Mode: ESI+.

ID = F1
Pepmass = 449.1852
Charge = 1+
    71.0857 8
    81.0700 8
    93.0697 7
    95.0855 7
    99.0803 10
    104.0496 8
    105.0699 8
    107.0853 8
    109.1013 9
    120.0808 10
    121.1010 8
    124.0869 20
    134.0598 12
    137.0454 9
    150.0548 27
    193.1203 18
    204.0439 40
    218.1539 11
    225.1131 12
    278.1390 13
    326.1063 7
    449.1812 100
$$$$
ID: Candidate ion formulas, none certain: C21H29N4O5S+ (100% of fragment height). If right, neutral C21H28N4O5S, [M+H]+. Under C21H29N4O5S+: main product ions: 326.1063 C15H20NO5S+, 278.1390 C15H20NO4+, 225.1131 C13H13N4+, 218.1539 C14H20NO+, 150.0548 C8H8NO2+, 134.0598 C8H8NO+, 124.0869 C6H10N3+, 120.0808 C8H10N+, 109.1013 C8H13+, 107.0853 C8H11+, 105.0699 C8H9+, 104.0496 C7H6N+, 99.0803 C6H11O+, 95.0855 C7H11+, 93.0697 C7H9+, 81.0700 C6H9+, 71.0857 C5H11+. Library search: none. tR 284 s.

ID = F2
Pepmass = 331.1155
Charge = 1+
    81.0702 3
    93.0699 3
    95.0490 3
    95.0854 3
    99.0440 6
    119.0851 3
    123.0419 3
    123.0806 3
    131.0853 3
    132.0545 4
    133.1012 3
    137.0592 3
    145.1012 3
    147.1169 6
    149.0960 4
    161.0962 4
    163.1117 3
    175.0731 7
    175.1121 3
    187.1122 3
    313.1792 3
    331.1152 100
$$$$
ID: Likely formula C16H20O6 ([M+Na]+, ion C16H20NaO6+). tR 273 s.
Annotated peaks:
  81.0702 C6H9+
  93.0699 C7H9+
  95.0490 C6H7O+
  95.0854 C7H11+
  99.0440 C5H7O2+
  119.0851 C9H11+
  123.0419 C5H8NaO2+
  123.0806 C8H11O+
  131.0853 C10H11+
  133.1012 C10H13+
  137.0592 C8H9O2+
  145.1012 C11H13+
  147.1169 C11H15+
  149.0960 C10H13O+
  161.0962 C11H13O+
  163.1117 C11H15O+
  175.0731 C9H12NaO2+
  175.1121 C12H15O+
  187.1122 C13H15O+
  331.1152 C16H20NaO6+ precursor

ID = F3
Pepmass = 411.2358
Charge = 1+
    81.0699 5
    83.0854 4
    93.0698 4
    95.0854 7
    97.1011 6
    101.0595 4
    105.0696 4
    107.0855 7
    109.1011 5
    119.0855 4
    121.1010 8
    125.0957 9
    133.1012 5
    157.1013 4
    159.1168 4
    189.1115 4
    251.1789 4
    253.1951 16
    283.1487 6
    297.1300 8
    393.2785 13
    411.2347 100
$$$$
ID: Small ions: 159.1168 C12H15+, 157.1013 C12H13+, 133.1012 C10H13+, 125.0957 C8H13O+, 119.0855 C9H11+, 109.1011 C8H13+, 107.0855 C8H11+, 105.0696 C8H9+, 101.0595 C5H9O2+, 97.1011 C7H13+, 95.0854 C7H11+, 93.0698 C7H9+, 83.0854 C6H11+, 81.0699 C6H9+. No confident formula. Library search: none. tR 284 s.

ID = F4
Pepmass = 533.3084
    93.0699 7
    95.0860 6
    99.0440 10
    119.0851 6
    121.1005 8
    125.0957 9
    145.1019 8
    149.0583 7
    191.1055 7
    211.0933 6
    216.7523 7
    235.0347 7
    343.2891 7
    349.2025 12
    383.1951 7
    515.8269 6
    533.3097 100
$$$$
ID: Best ion formula, uncertain: C30H45O8+. This scan alone may not settle the call. tR 285 s.

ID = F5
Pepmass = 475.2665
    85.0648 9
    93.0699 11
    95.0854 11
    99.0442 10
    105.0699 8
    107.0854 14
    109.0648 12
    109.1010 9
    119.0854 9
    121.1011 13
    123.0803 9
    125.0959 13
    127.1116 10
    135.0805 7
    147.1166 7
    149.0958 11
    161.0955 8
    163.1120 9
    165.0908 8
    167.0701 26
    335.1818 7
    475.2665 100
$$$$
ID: Best ion formula, uncertain: C25H40NaO7+. This ion alone may not settle the call. tR 279 s.
Annotated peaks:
  85.0648 C5H9O+
  93.0699 C7H9+
  95.0854 C7H11+
  99.0442 C5H7O2+
  105.0699 C8H9+
  107.0854 C8H11+
  109.0648 C7H9O+
  109.1010 C8H13+
  119.0854 C9H11+
  123.0803 C8H11O+
  125.0959 C8H13O+
  127.1116 C8H15O+
  135.0805 C9H11O+
  147.1166 C11H15+
  149.0958 C10H13O+
  161.0955 C11H13O+
  163.1120 C11H15O+
  165.0908 C10H13O2+
  167.0701 C9H11O3+
  335.1818 C17H28NaO5+
  475.2665 C25H40NaO7+ precursor

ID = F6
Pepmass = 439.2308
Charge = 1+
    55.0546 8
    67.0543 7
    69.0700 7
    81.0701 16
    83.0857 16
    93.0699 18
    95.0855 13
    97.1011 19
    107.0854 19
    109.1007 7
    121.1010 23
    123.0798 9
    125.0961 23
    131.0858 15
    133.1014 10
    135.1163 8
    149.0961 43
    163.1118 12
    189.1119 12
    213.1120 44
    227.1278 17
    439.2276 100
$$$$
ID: Small ions: 163.1118 C11H15O+, 149.0961 C10H13O+, 135.1163 C10H15+, 133.1014 C10H13+, 131.0858 C10H11+, 125.0961 C8H13O+, 109.1007 C8H13+, 107.0854 C8H11+, 97.1011 C7H13+, 95.0855 C7H11+, 93.0699 C7H9+, 83.0857 C6H11+, 81.0701 C6H9+, 69.0700 C5H9+, 67.0543 C5H7+, 55.0546 C4H7+. Candidate ion formulas, none certain: C21H36NaO8+ (96% of fragment height). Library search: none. tR 289 s.

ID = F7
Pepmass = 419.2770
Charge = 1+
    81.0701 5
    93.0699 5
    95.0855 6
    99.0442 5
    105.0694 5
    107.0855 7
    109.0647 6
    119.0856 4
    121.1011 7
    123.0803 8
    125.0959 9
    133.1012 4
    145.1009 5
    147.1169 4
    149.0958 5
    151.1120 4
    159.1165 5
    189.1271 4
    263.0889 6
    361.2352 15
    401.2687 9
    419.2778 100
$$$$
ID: Likely formula C23H40O5 ([M+Na]+, ion C23H40NaO5+). tR 285 s.
Structure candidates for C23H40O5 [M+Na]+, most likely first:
  CC1CCC2C3(C)COC(C)(C)OC3CCC2(C)C12CCC(CO)(CCO)O2 22%
  CC(C)C12CCC3C4(C)CCCC(C)(CO)C4C(CO)C3(O)C1OC(C)(C)O2 5%
  CC1(C)OCC(C2(C)CCC3C4(C)CCCC(C)(C)C4C(O)C(O)C3(C)O2)O1 5%
  not listed 68%
Annotated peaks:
  81.0701 C6H9+
  93.0699 C7H9+
  95.0855 C7H11+
  99.0442 C5H7O2+
  105.0694 C8H9+
  107.0855 C8H11+
  109.0647 C7H9O+
  119.0856 C9H11+
  123.0803 C8H11O+
  125.0959 C8H13O+
  133.1012 C10H13+
  145.1009 C11H13+
  147.1169 C11H15+
  149.0958 C10H13O+
  151.1120 C10H15O+
  159.1165 C12H15+
  189.1271 C13H17O+
  263.0889 C12H16NaO5+
  361.2352 C20H34NaO4+ loss of C3H6O
  419.2778 C23H40NaO5+ precursor

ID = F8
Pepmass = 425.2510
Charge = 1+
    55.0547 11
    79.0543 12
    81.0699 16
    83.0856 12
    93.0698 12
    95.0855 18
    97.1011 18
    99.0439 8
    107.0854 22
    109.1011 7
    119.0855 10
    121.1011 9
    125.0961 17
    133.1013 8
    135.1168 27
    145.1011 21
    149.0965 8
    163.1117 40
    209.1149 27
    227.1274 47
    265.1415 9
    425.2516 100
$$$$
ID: Likely formula C23H36O7 ([M+H]+, ion C23H37O7+). tR 290 s.
Annotated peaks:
  55.0547 C4H7+
  79.0543 C6H7+
  81.0699 C6H9+
  83.0856 C6H11+
  93.0698 C7H9+
  95.0855 C7H11+
  97.1011 C7H13+
  99.0439 C5H7O2+
  107.0854 C8H11+
  109.1011 C8H13+
  119.0855 C9H11+
  125.0961 C8H13O+
  133.1013 C10H13+
  135.1168 C10H15+
  145.1011 C11H13+
  149.0965 C10H13O+
  163.1117 C11H15O+
  227.1274 C12H19O4+
  425.2516 C23H37O7+ precursor

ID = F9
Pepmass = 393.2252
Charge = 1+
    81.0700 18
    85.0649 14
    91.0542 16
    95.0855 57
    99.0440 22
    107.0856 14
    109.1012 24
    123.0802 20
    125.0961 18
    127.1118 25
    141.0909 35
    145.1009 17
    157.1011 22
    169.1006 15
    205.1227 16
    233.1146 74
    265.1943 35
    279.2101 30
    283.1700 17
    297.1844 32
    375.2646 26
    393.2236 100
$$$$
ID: Likely formula C20H34O6 ([M+Na]+, ion C20H34NaO6+). This scan alone may not settle the call. tR 282 s.
Annotated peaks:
  81.0700 C6H9+
  85.0649 C5H9O+
  91.0542 C7H7+
  95.0855 C7H11+
  99.0440 C5H7O2+
  107.0856 C8H11+
  109.1012 C8H13+
  123.0802 C8H11O+
  125.0961 C8H13O+
  127.1118 C8H15O+
  141.0909 C8H13O2+
  145.1009 C11H13+
  157.1011 C12H13+
  169.1006 C13H13+
  205.1227 C13H17O2+
  233.1146 C12H18NaO3+
  283.1700 C19H23O2+
  297.1844 C20H25O2+ loss of H9NaO4
  393.2236 C20H34NaO6+ precursor

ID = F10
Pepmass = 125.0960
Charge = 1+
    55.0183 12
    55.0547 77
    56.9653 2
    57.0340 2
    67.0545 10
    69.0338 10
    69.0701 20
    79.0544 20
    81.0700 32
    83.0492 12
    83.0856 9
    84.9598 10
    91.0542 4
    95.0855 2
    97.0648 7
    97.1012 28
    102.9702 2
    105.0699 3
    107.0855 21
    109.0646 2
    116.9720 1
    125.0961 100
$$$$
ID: Likely formula C8H12O ([M+H]+, ion C8H13O+). tR 274 s.
Annotated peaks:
  55.0183 C3H3O+ loss of C5H10
  55.0547 C4H7+ loss of C4H6O
  67.0545 C5H7+ loss of C3H6O
  69.0338 C4H5O+ loss of C4H8
  69.0701 C5H9+ loss of C3H4O
  79.0544 C6H7+ loss of C2H6O
  81.0700 C6H9+ loss of C2H4O
  83.0492 C5H7O+ loss of C3H6
  83.0856 C6H11+ loss of C2H2O
  91.0542 C7H7+ loss of CH6O
  97.0648 C6H9O+ loss of C2H4
  97.1012 C7H13+ loss of CO
  107.0855 C8H11+ loss of H2O
  125.0961 C8H13O+ precursor

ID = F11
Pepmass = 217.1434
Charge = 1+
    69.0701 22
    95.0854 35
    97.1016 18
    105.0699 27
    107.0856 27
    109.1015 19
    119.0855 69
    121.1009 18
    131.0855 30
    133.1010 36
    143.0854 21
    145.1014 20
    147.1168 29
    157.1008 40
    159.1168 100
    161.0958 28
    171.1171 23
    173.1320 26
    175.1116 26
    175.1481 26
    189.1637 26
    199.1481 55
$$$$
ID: Likely formula C11H20O4 ([M+H]+, ion C11H21O4+). tR 275 s.
Annotated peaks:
  69.0701 C5H9+
  95.0854 C7H11+
  97.1016 C7H13+
  105.0699 C8H9+
  107.0856 C8H11+
  109.1015 C8H13+
  119.0855 C9H11+ loss of C2H10O4
  131.0855 C10H11+ loss of CH10O4
  133.1010 C10H13+ loss of CH8O4
  145.1014 C11H13+ loss of H8O4

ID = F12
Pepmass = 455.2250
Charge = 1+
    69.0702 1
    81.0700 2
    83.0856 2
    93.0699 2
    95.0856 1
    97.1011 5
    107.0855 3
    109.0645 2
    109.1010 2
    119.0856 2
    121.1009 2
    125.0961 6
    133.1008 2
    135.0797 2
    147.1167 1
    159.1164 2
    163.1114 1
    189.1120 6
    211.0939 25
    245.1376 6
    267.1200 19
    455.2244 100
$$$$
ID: Best ion formula, uncertain: C21H36NaO9+. tR 276 s.
Annotated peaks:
  69.0702 C5H9+
  81.0700 C6H9+
  83.0856 C6H11+
  93.0699 C7H9+
  95.0856 C7H11+
  97.1011 C7H13+
  107.0855 C8H11+
  109.0645 C7H9O+
  109.1010 C8H13+
  119.0856 C9H11+
  125.0961 C8H13O+
  133.1008 C10H13+
  135.0797 C9H11O+
  147.1167 C11H15+
  159.1164 C12H15+
  163.1114 C11H15O+
  189.1120 C9H17O4+
  211.0939 C9H16NaO4+
  245.1376 C12H21O5+
  267.1200 C12H20NaO5+
  455.2244 C21H36NaO9+ precursor

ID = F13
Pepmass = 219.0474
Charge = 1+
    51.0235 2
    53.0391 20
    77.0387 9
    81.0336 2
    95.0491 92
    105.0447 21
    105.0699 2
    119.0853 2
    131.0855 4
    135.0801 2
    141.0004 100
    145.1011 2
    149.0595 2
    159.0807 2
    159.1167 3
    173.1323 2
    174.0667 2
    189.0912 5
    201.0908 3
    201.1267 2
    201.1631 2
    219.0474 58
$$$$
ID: [M+H]+ of C12H10O2S, probably Diphenylsulfone, O=S(=O)(c1ccccc1)c1ccccc1. Class: Benzene and substituted derivatives. tR 287 s.
Structure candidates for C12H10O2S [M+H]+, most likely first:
  Diphenylsulfone, O=S(=O)(c1ccccc1)c1ccccc1 88%
  not listed 12%
Annotated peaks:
  53.0391 C4H5+
  77.0387 C6H5+ phenyl
  95.0491 C6H7O+
  131.0855 C10H11+ loss of C2O2S
  141.0004 C6H5O2S+ (piece *S(=O)(=O)c1ccccc1)
  219.0474 C12H11O2S+ precursor

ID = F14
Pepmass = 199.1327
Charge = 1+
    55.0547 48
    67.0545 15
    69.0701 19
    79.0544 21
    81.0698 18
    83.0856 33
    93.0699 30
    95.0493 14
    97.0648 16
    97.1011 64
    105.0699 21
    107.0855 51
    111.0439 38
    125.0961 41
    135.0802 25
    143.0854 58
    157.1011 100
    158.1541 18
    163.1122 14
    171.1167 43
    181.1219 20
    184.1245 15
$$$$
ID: Composition C11H19O3+; not identified further. tR 275 s.
Annotated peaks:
  55.0547 C4H7+
  67.0545 C5H7+
  69.0701 C5H9+
  79.0544 C6H7+
  81.0698 C6H9+
  83.0856 C6H11+
  93.0699 C7H9+
  95.0493 C6H7O+
  97.0648 C6H9O+
  97.1011 C7H13+
  105.0699 C8H9+ loss of C3H10O3
  107.0855 C8H11+ loss of C3H8O3
  111.0439 C6H7O2+ loss of C5H12O
  125.0961 C8H13O+ loss of C3H6O2
  135.0802 C9H11O+ loss of C2H8O2
  163.1122 C11H15O+ loss of 2 H2O
  181.1219 C11H17O2+ loss of H2O

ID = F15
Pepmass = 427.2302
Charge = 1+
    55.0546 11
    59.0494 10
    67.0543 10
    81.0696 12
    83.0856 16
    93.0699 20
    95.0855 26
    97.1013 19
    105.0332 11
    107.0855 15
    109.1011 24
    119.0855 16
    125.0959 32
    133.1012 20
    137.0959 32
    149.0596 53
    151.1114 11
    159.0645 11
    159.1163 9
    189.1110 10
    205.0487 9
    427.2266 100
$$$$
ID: Small ions: 159.1163 C12H15+, 151.1114 C10H15O+, 137.0959 C9H13O+, 133.1012 C10H13+, 125.0959 C8H13O+, 119.0855 C9H11+, 109.1011 C8H13+, 107.0855 C8H11+, 97.1013 C7H13+, 95.0855 C7H11+, 93.0699 C7H9+, 83.0856 C6H11+, 81.0696 C6H9+, 67.0543 C5H7+, 59.0494 C3H7O+, 55.0546 C4H7+. No confident formula. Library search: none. tR 286 s.

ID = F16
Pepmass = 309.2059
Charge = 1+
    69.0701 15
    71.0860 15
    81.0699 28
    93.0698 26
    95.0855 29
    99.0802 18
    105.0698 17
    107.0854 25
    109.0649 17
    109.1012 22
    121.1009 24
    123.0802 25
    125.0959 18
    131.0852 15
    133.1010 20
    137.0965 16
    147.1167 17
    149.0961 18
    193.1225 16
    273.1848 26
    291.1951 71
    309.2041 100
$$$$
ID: Tentatively the lipid FA 18:4;O2 (C18H28O4, [M+H]+). tR 277 s.
Annotated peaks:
  69.0701 C5H9+
  71.0860 C5H11+
  81.0699 C6H9+
  93.0698 C7H9+
  95.0855 C7H11+
  99.0802 C6H11O+
  105.0698 C8H9+
  107.0854 C8H11+
  109.0649 C7H9O+
  109.1012 C8H13+
  123.0802 C8H11O+
  125.0959 C8H13O+
  131.0852 C10H11+
  133.1010 C10H13+
  137.0965 C9H13O+
  147.1167 C11H15+
  149.0961 C10H13O+
  193.1225 C12H17O2+
  273.1848 C18H25O2+ loss of 2 H2O
  291.1951 C18H27O3+ loss of H2O
  309.2041 C18H29O4+ precursor

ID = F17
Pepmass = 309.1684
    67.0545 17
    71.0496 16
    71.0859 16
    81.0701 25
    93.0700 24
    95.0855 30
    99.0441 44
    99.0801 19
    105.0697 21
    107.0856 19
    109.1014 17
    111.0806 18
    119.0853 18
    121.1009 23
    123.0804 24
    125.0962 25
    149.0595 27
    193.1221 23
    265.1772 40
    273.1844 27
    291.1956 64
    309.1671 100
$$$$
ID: Small ions: 125.0962 C8H13O+, 123.0804 C8H11O+, 119.0853 C9H11+, 111.0806 C7H11O+, 109.1014 C8H13+, 107.0856 C8H11+, 105.0697 C8H9+, 99.0801 C6H11O+, 99.0441 C5H7O2+, 95.0855 C7H11+, 93.0700 C7H9+, 81.0701 C6H9+, 71.0859 C5H11+, 71.0496 C4H7O+, 67.0545 C5H7+. No confident formula. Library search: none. tR 272 s.

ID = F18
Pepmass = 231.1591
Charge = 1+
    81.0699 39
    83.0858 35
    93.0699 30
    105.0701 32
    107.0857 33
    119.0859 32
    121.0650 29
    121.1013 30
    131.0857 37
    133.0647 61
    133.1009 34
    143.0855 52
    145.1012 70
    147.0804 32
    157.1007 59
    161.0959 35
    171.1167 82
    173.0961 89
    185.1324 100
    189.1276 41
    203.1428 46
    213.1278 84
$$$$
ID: Likely formula C12H22O4 ([M+H]+, ion C12H23O4+). This scan alone may not settle the call. tR 274 s.
Annotated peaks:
  81.0699 C6H9+
  83.0858 C6H11+
  93.0699 C7H9+
  105.0701 C8H9+
  107.0857 C8H11+
  119.0859 C9H11+
  121.0650 C8H9O+
  131.0857 C10H11+
  133.0647 C9H9O+ loss of C3H14O3
  133.1009 C10H13+ loss of C2H10O4
  143.0855 C11H11+ loss of CH12O4
  145.1012 C11H13+ loss of CH10O4
  147.0804 C10H11O+ loss of C2H12O3
  161.0959 C11H13O+ loss of CH10O3

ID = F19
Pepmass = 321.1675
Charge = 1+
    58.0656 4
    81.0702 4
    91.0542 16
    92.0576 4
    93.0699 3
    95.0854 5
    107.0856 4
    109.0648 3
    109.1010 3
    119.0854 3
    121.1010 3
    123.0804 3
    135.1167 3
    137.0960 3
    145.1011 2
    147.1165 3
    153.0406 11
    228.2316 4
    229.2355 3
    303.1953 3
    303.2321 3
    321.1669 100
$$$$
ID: Best ion formula, uncertain: C16H26NaO5+. This ion alone may not settle the call. tR 288 s.
Annotated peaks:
  81.0702 C6H9+
  91.0542 C7H7+
  93.0699 C7H9+
  95.0854 C7H11+
  107.0856 C8H11+
  109.0648 C7H9O+
  109.1010 C8H13+
  119.0854 C9H11+
  123.0804 C8H11O+
  135.1167 C10H15+
  137.0960 C9H13O+
  145.1011 C11H13+
  147.1165 C11H15+
  321.1669 C16H26NaO5+ precursor

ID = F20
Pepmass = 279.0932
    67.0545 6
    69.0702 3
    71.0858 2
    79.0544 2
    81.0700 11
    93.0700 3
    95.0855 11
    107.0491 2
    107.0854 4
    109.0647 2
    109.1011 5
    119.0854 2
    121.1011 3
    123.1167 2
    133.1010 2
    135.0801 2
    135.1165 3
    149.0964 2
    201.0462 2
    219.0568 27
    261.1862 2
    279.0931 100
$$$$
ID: Composition C18H16OP+; not identified further. tR 288 s.

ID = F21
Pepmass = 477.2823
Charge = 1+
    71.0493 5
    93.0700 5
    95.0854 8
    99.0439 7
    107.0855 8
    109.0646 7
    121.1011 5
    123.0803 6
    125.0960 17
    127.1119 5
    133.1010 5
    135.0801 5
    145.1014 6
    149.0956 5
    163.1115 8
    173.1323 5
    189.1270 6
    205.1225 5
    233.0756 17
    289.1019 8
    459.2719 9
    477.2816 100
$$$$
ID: Neutral losses: H2O to 459.2719. Small ions: 173.1323 C13H17+, 163.1115 C11H15O+, 149.0956 C10H13O+, 145.1014 C11H13+, 135.0801 C9H11O+, 133.1010 C10H13+, 127.1119 C8H15O+, 125.0960 C8H13O+, 123.0803 C8H11O+, 109.0646 C7H9O+, 107.0855 C8H11+, 99.0439 C5H7O2+, 95.0854 C7H11+, 93.0700 C7H9+, 71.0493 C4H7O+. No confident formula. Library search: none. tR 279 s.

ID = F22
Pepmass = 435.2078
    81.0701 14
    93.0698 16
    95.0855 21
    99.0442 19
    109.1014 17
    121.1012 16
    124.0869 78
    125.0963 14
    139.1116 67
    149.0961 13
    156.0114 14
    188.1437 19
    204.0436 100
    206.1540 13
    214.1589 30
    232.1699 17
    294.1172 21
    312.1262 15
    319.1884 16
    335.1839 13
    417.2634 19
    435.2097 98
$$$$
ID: Small ions: 149.0961 C10H13O+, 139.1116 C9H15O+, 125.0963 C8H13O+, 124.0869 C6H10N3+, 109.1014 C8H13+, 99.0442 C5H7O2+, 95.0855 C7H11+, 93.0698 C7H9+, 81.0701 C6H9+. No confident formula. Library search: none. tR 290 s.

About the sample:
Source given for the study: environmental samples
Mass spectrometer: Q Exactive
Study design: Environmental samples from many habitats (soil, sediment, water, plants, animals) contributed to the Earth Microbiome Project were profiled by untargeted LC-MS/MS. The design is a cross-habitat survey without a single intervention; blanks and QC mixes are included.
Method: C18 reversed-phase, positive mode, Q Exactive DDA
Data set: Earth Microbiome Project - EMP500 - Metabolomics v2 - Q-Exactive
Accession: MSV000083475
